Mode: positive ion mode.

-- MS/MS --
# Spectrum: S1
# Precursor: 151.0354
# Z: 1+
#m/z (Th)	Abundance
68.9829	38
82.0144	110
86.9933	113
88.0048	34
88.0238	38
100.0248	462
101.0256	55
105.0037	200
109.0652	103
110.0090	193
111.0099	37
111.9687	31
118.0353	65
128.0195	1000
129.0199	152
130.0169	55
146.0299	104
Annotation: Reads as magnesium adduct ion (MgC5H7N2O2+). Estimated probability 0.79. Observed at 3.5 min.

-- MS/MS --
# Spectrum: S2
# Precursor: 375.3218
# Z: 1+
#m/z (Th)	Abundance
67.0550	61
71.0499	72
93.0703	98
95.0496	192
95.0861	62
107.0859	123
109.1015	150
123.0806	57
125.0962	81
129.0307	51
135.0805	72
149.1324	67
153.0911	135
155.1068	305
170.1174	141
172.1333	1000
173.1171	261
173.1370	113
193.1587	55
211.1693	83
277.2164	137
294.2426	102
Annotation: Fragments with one fitting formula: 172.1333 C9H18NO2+, 155.1068 C9H15O2+, 109.1015 C8H13+, 107.0859 C8H11+, 95.0496 C6H7O+. Formula candidates: C20H43N2O4+, score 0.40. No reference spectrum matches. Observed at 3.5 min.

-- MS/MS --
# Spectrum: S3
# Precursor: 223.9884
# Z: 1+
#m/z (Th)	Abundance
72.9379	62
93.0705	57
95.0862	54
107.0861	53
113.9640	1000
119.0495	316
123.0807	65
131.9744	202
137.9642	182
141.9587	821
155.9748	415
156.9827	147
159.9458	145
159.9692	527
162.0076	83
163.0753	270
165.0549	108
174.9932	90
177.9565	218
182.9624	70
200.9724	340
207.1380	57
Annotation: Reads as inorganic or metal-containing ion. Estimated probability 0.80. Observed at 3.6 min.

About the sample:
Source: Homo sapiens
Acquired on: Q Exactive
Study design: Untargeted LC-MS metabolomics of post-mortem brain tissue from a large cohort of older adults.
Material: brain tissue
Project: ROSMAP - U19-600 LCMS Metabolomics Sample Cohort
Tags: brain
